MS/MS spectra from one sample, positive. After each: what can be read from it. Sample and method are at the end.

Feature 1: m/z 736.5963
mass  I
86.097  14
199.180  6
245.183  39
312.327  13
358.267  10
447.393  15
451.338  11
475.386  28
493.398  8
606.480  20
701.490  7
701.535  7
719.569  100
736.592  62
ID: Neutral losses: NH3 to 719.569. Fragments with one fitting formula: 86.097 C5H12N+. Observed at 9.9 min.

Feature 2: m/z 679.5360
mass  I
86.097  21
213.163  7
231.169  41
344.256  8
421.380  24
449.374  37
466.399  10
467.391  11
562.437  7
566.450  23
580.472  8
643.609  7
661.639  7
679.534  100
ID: Ion C38H71N4O6+, likely [M+H]+ of C38H70N4O6; structure open. Observed at 9.7 min.
Assigned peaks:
- 86.097 C5H12N+
- 213.163 C16H21+
- 231.169 C11H23N2O3+
- 466.399 C27H52N3O3+
- 562.437 C36H56N3O2+
- 566.450 C32H60N3O5+
- 580.472 C33H62N3O5+ (loss of C5H9NO)
- 679.534 C38H71N4O6+ (precursor)

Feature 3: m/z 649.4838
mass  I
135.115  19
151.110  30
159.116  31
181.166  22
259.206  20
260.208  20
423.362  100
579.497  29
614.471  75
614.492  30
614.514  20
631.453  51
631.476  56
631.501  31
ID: Neutral losses: H2O to 631.476. Observed at 9.7 min.

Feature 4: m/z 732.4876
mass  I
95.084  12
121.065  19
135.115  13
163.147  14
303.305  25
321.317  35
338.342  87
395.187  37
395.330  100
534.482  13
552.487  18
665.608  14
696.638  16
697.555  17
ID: Unknown. Observed at 9.8 min.

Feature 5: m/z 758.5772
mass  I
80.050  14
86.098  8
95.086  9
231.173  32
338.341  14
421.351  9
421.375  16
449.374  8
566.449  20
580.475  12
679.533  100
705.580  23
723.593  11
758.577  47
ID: Fragments with one fitting formula: 95.086 C7H11+, 80.050 C5H6N+. Observed at 9.8 min.

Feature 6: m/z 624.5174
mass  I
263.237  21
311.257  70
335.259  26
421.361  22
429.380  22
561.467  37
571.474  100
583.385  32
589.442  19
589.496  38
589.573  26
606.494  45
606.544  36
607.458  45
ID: Tentative composition C37H70NO6+. Observed at 9.7 min.

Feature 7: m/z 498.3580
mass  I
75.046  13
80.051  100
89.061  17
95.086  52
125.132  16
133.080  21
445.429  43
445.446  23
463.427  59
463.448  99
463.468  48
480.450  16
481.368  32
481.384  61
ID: Fragments with one fitting formula: 125.132 C9H17+, 95.086 C7H11+, 89.061 C4H9O2+, 80.051 C5H6N+. Possible markers: 89.061 (polyethylene glycol unit). Observed at 9.7 min.

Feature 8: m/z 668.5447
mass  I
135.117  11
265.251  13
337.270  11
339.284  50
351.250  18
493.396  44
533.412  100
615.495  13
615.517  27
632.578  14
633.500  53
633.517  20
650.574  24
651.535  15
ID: Fragments with one fitting formula: 135.117 C10H15+. Observed at 9.9 min.

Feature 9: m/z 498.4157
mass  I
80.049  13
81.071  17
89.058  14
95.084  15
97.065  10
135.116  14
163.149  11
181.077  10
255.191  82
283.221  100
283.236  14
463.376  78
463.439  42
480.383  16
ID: Neutral losses: H2O + NH3 to 463.376. Fragments with one fitting formula: 163.149 C12H19+, 81.071 C6H9+. Observed at 9.8 min.

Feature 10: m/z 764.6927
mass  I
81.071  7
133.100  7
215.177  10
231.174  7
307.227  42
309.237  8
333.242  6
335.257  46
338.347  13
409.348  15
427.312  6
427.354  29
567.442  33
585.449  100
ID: Fragments with one fitting formula: 81.071 C6H9+. Observed at 9.8 min.

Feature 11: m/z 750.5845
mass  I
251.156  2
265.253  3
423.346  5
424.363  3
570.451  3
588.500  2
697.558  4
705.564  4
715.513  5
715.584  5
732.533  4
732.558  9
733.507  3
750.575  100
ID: Neutral losses: CH3NO to 705.564. Observed at 9.7 min.

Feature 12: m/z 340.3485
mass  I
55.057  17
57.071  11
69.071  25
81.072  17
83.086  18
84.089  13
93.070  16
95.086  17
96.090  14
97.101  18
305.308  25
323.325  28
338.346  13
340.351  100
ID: The ion is C22H44NO+. The selected precursor is its M+2 isotope peak. Observed at 9.8 min.

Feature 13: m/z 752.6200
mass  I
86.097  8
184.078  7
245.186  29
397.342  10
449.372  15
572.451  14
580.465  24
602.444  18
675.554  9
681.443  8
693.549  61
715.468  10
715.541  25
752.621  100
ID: Neutral losses: C3H9N to 693.549. Fragments with one fitting formula: 86.097 C5H12N+. Observed at 9.8 min.

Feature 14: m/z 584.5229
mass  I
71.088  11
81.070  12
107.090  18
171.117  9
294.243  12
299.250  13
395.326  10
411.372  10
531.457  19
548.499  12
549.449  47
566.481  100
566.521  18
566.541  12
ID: Tentative composition C35H70NO5+. Much of the strong signal is not assigned to this ion. Observed at 9.9 min.

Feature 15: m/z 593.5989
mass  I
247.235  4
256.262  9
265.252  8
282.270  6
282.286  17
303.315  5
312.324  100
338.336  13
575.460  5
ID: Candidate ion formulas, none certain: C38H77N2O2+ (score 0.37, explains 56%). Observed at 9.8 min.

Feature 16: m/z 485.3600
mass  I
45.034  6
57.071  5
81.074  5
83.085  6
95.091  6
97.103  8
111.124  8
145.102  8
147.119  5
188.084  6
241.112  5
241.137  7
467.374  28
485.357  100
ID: The ion is C29H50NaO4+. This ion alone may not settle the call. Observed at 9.7 min.

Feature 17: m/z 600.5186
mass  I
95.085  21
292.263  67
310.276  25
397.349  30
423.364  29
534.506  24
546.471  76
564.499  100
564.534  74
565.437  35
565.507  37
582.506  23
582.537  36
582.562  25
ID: Neutral losses: H2O to 582.506, 2 H2O to 564.499. Observed at 9.7 min.

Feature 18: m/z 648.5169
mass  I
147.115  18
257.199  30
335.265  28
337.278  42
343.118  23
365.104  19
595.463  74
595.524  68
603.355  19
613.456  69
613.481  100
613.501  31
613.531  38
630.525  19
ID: Neutral losses: H2O + NH3 to 613.481. Observed at 9.7 min.

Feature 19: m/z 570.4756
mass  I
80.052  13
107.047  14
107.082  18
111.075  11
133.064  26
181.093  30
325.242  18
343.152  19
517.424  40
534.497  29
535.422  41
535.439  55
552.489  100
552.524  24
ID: Neutral losses: H2O + NH3 to 535.439, HCl to 534.497. Observed at 9.7 min.

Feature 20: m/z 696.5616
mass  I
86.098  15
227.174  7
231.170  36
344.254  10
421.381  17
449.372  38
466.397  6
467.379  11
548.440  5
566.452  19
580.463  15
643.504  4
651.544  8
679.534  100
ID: Ion C38H74N5O6+, likely [M+NH4]+ of C38H70N4O6; structure open. Observed at 9.7 min.
Assigned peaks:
- 86.098 C5H12N+
- 231.170 C11H23N2O3+
- 344.254 C17H34N3O4+
- 421.381 C26H49N2O2+
- 467.379 C22H51N4O6+
- 651.544 C37H71N4O5+ (loss of CH3NO)
- 679.534 C38H71N4O6+ (loss of NH3)

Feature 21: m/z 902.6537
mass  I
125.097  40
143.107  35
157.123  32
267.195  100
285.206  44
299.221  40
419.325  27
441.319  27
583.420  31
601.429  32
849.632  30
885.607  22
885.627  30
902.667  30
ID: Tentative composition C49H92NO13+. Observed at 9.7 min.
Assigned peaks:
- 125.097 C8H13O+
- 143.107 C8H15O2+
- 157.123 C9H17O2+
- 267.195 C16H27O3+
- 285.206 C16H29O4+
- 299.221 C17H31O4+
- 583.420 C33H59O8+
- 601.429 C33H61O9+
- 849.632 C46H89O13+ (loss of C3H3N)
- 885.627 C49H89O13+ (loss of NH3)
- 902.667 C49H92NO13+ (precursor)

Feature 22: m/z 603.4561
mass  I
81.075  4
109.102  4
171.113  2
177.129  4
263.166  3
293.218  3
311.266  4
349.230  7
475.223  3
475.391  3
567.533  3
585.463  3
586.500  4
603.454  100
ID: Fragments with one fitting formula: 109.102 C8H13+. Observed at 9.7 min.

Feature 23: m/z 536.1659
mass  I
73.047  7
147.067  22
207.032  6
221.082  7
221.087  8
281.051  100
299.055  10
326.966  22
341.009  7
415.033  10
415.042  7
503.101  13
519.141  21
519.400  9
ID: Reads as siloxane background ion. Observed at 9.7 min.

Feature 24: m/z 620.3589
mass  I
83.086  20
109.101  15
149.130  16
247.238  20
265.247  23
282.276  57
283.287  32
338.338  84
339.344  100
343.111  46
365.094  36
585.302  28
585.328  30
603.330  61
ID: Neutral losses: NH3 to 603.330. Fragments with one fitting formula: 83.086 C6H11+. Observed at 9.8 min.

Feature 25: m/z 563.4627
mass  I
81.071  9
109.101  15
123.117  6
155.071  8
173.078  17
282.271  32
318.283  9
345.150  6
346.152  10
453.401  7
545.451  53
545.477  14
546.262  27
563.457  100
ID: Neutral losses: H2O to 545.451. Fragments with one fitting formula: 81.071 C6H9+. Observed at 9.7 min.

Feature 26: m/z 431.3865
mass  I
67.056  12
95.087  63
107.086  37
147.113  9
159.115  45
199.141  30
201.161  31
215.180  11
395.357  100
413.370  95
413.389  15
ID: Tentative composition C29H51O2+. A better scan would help confirm this. Observed at 9.7 min.

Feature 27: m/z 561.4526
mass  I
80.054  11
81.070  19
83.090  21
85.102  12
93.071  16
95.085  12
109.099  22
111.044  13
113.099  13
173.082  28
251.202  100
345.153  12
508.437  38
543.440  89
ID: Neutral losses: H2O to 543.440. Fragments with one fitting formula: 93.071 C7H9+, 85.102 C6H13+. Observed at 9.7 min.

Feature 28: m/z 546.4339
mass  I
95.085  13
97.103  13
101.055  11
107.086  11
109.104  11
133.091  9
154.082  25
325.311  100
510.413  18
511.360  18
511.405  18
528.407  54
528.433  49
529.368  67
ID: Tentative composition C30H60NO7+. A better scan would help confirm this. Observed at 9.7 min.
Chance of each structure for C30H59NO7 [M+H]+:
- 0.10 CC(O)C(O)C(O)C(O)C(=O)NCCCCCCCCCCCCCCCCCCCCCCCC(=O)O
- 0.90 other
Assigned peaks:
- 95.085 C7H11+
- 107.086 C8H11+
- 325.311 C21H41O2+
- 510.413 C30H56NO5+ (loss of 2 H2O)
- 511.405 C30H55O6+ (loss of H2O + NH3)

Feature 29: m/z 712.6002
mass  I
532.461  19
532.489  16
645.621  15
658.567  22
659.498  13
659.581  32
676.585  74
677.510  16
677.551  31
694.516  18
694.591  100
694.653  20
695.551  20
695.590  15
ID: Neutral losses: H2O to 694.591, 3 H2O to 658.567. Observed at 9.7 min.

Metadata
Source given for the study: unidentified soil organisms
Instrument: TripleTOF 5600
Study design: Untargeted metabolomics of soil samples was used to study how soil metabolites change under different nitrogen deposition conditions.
Material: soil
Method: positive mode, TripleTOF 5600
Study: Nitrogen deposition soil samples
Repository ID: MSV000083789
